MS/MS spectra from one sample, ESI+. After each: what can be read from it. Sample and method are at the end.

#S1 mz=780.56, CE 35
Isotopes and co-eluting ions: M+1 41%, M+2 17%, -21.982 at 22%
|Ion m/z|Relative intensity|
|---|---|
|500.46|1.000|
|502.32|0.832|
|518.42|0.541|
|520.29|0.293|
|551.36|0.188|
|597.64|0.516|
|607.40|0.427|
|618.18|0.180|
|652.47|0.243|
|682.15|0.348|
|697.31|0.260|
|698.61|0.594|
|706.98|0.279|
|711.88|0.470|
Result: Ion formula probably C42H80NNaO8P+. This ion alone may not settle the call. RT = 36.6 min

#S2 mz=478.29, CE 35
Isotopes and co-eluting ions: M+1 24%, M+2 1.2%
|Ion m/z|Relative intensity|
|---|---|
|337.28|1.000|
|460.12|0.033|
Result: Ion formula probably C23H45NO7P+. This scan alone may not settle the call. (p = 0.70). RT = 37.1 min

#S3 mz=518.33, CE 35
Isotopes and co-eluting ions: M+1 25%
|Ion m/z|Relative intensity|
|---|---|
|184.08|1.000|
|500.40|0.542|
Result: Ion formula probably C26H49NO7P+. This scan alone may not settle the call. RT = 35.9 min

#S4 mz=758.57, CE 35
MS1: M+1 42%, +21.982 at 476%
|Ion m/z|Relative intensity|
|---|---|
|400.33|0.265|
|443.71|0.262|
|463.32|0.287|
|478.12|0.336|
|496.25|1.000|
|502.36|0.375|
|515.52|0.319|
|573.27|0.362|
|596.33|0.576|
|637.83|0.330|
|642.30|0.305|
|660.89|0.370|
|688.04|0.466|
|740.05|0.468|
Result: Ion formula probably C42H81NO8P+. This scan alone may not settle the call. RT = 33.1 min

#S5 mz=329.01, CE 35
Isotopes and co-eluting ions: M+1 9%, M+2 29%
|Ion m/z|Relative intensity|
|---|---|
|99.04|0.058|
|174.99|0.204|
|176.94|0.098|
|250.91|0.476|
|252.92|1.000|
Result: Reads as inorganic or metal-containing ion. (p = 0.65). RT = 36.3 min

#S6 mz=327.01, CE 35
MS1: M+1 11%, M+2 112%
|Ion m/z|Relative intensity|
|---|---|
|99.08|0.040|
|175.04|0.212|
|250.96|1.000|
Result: Reads as inorganic or metal-containing ion. This scan alone may not settle the call. (p = 0.78). RT = 36.3 min

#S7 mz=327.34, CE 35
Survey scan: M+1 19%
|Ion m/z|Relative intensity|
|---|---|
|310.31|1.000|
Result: Ion formula probably C20H43N2O+. This scan alone may not settle the call. (p = 0.70). RT = 34.1 min.
Possible structures for C20H42N2O [M+H]+ (probability): N-(2-aminoethyl)octadecanamide, CCCCCCCCCCCCCCCCCC(=O)NCCN (18%); not listed (82%)

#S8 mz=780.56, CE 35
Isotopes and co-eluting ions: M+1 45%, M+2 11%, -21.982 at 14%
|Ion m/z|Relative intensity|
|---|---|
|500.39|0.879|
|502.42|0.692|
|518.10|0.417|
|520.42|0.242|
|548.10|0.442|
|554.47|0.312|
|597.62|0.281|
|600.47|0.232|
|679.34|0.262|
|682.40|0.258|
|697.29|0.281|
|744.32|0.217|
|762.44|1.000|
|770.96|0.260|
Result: Ion formula probably C42H80NNaO8P+. This ion alone may not settle the call. RT = 30.9 min

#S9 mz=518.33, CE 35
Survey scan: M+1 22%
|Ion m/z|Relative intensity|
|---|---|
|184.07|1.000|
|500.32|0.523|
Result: Composition C26H49NO7P+; not identified further. (p = 0.97). RT = 36.0 min

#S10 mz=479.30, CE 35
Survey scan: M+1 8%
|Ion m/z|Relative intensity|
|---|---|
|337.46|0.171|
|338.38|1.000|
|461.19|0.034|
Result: Ion formula probably C23H45NO7P+. The selected precursor is its M+1 isotope peak. RT = 37.1 min

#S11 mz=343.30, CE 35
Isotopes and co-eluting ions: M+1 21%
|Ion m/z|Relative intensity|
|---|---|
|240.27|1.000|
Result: Composition C19H39N2O3+; not identified further. This scan alone may not settle the call. RT = 30.8 min

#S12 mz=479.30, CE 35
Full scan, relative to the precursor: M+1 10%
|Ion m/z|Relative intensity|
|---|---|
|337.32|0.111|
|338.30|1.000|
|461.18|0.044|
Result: A weak lead: LPE 18:2, C23H44NO7P, [M+H]+. The selected precursor is its M+1 isotope peak. (p = 0.63). RT = 37.1 min

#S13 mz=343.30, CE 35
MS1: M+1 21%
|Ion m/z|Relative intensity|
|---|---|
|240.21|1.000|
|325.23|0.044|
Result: Composition C19H39N2O3+; not identified further. This scan alone may not settle the call. RT = 30.9 min

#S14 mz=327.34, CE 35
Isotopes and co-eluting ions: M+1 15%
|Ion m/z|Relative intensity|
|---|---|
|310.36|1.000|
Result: Ion formula probably C20H43N2O+. This scan alone may not settle the call. RT = 34.1 min

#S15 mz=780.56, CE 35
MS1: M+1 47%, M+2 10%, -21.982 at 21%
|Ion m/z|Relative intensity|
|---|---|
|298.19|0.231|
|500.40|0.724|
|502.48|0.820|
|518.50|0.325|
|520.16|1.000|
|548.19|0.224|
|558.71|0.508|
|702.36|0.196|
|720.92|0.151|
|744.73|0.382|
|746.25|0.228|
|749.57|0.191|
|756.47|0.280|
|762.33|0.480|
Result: Ion formula probably C42H80NNaO8P+. This ion alone may not settle the call. RT = 33.1 min

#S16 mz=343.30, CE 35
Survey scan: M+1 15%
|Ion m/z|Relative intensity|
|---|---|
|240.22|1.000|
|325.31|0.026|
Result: Ion formula probably C19H39N2O3+. RT = 30.9 min

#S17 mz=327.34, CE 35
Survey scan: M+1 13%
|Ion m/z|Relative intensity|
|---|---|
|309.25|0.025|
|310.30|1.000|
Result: Ion formula probably C20H43N2O+. This scan alone may not settle the call. RT = 34.1 min

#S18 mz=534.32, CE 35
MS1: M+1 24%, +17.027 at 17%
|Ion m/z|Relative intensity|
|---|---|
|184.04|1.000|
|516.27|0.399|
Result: A weak lead: PC 18:2, C26H48NO8P, [M+H]+. This scan alone may not settle the call. (p = 0.66). RT = 31.0 min

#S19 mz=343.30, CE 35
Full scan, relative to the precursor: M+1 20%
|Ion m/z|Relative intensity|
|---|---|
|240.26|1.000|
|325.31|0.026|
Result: Composition C19H39N2O3+; not identified further. Class: Carboxylic acids and derivatives. This scan alone may not settle the call. (p = 0.98). RT = 30.8 min

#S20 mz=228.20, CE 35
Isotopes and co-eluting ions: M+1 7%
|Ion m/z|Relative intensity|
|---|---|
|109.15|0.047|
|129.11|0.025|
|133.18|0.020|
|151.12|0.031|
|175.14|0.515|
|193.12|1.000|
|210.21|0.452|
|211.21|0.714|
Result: Composition C13H26NO2+; not identified further. This scan alone may not settle the call. RT = 33.0 min

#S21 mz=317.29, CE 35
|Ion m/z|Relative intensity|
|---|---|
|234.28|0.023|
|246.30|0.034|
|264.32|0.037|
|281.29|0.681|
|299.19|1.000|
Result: Ion formula probably C18H38NO3+. The selected precursor is its M+1 isotope peak. RT = 30.4 min

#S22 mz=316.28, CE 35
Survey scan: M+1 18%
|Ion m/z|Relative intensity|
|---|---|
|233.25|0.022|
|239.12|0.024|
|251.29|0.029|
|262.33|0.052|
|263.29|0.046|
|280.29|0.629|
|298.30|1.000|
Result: Ion formula probably C18H38NO3+. This scan alone may not settle the call. RT = 30.4 min

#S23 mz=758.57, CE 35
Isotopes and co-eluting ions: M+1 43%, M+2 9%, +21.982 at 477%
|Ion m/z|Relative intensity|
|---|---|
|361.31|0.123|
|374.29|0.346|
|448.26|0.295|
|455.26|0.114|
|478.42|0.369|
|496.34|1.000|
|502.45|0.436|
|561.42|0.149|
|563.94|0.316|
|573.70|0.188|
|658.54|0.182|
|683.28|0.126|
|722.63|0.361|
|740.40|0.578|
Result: Ion formula probably C42H81NO8P+. This scan alone may not settle the call. (p = 0.71). RT = 36.6 min

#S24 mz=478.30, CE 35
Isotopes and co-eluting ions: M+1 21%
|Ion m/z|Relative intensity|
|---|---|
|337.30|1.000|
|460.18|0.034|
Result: A weak lead: LPE 18:2, C23H44NO7P, [M+H]+. This scan alone may not settle the call. (p = 0.67). RT = 37.0 min

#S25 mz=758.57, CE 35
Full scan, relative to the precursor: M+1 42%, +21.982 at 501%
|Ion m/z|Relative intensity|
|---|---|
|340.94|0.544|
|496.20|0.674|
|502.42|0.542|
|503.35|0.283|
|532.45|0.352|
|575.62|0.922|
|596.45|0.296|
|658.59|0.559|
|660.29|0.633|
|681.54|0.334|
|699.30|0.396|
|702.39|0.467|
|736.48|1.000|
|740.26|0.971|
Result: Ion formula probably C42H81NO8P+. This scan alone may not settle the call. RT = 33.6 min

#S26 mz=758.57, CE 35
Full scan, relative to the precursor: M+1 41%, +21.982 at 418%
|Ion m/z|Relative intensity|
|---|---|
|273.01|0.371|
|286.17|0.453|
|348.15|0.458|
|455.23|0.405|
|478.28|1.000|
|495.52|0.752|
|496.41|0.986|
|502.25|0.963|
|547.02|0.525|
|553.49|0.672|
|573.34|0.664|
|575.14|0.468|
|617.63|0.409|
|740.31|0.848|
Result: Ion formula probably C42H81NO8P+. This scan alone may not settle the call. RT = 35.3 min

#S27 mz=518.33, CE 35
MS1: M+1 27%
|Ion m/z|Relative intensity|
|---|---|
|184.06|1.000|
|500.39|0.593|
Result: A weak lead: LPC 18:3, C26H48NO7P, [M+H]+. This scan alone may not settle the call. (p = 0.66). RT = 36.0 min

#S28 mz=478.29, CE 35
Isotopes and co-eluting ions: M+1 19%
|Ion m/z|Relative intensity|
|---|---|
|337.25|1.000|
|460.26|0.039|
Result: A weak lead: LPE 18:2, C23H44NO7P, [M+H]+. This scan alone may not settle the call. (p = 0.67). RT = 37.0 min

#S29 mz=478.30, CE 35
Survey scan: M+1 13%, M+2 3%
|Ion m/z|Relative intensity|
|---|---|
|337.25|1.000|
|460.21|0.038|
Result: A weak lead: LPE 18:2, C23H44NO7P, [M+H]+. This scan alone may not settle the call. (p = 0.67). RT = 37.0 min

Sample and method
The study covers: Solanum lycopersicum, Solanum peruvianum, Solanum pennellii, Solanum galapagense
MS platform: LTQ-FT (Thermo Fisher Scientific)
Sample: cultivar: Micro-Tom; organism: Solanum lycopersicum; tissue: fruit
Dataset: Comparison of fruit metabolites among tomato varieties 2
